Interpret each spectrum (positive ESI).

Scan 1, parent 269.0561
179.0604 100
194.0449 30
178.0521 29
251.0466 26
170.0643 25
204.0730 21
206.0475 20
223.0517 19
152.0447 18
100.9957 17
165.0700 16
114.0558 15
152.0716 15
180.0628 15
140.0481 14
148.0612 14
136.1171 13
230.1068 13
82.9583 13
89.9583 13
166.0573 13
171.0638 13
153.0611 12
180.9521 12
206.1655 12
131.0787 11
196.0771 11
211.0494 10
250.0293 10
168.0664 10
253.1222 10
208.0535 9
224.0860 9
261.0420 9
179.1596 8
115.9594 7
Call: [M+H]+ of C14H8N2O4; a weak lead is Phenazine-1,6-dicarboxylic acid, O=C(O)c1cccc2nc3c(C(=O)O)cccc3nc12 or something close to it. tR 5.1 min.

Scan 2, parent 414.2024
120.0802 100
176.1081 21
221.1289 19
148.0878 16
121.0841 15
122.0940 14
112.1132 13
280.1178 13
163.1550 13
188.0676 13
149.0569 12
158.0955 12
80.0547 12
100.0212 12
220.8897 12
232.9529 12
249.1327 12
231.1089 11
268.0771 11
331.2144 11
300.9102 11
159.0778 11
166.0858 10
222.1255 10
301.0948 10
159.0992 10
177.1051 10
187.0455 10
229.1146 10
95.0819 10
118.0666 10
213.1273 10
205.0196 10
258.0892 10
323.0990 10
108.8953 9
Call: Ion formula probably C22H28N3O5+. tR 3.8 min.
Peak formulas, by exact mass: 301.0948 = C19H13N2O2+ | 280.1178 = C14H18NO5+ | 268.0771 = C19H10NO+ | 222.1255 = C13H18O3+• | 221.1289 = C12H17N2O2+ | 213.1273 = C15H17O+ | 166.0858 = C9H12NO2+ | 159.0778 = C9H9N3+• | 158.0955 = C11H12N+ | 149.0569 = C7H7N3O+• | 120.0802 = C8H10N+ | 112.1132 = C7H14N+

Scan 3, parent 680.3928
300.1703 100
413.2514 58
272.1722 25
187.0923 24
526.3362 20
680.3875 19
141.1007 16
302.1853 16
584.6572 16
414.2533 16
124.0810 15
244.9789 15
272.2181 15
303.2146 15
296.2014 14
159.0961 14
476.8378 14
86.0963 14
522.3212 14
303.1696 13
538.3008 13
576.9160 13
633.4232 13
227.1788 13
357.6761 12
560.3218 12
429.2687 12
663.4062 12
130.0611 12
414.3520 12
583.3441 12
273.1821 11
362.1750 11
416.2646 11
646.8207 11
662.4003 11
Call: Fragments with one fitting formula: 86.0963 C5H12N+. tR 4.7 min.

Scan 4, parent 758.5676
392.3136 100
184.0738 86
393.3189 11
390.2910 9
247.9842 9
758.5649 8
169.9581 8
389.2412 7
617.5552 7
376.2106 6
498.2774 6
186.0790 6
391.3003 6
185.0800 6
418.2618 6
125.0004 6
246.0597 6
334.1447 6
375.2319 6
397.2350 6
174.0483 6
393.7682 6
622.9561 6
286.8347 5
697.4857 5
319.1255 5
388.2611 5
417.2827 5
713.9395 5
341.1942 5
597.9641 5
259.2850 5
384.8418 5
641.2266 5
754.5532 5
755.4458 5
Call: Ion formula probably C42H81NO8P+. tR 8.0 min.
Peak formulas, by exact mass: 758.5649 = C42H81NO8P+ precursor | 392.3136 = C24H42NO3+ | 391.3003 = C28H39O+ | 375.2319 = C26H31O2+ | 184.0738 = C5H15NO4P+ | 125.0004 = C2H6O4P+

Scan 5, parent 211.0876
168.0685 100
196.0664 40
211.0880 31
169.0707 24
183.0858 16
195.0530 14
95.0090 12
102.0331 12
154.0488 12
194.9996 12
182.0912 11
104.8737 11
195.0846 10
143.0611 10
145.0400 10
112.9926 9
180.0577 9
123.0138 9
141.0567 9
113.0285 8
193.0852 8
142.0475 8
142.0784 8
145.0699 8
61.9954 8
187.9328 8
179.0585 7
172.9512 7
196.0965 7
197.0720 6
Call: C13H11N2O+; most likely C13H10N2O as [M+H]+. No structure assigned. Much of the strong signal is not assigned to this ion. tR 4.1 min.

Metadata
Organism or sample type: Pseudomonas aeruginosa
Acquired on: maXis
Run details: strain: PACF08; treatment: no bicarbonate (control)
Data set: Bicarbonate and Pseudomonas 3D
Keywords: 3D Microbial culture
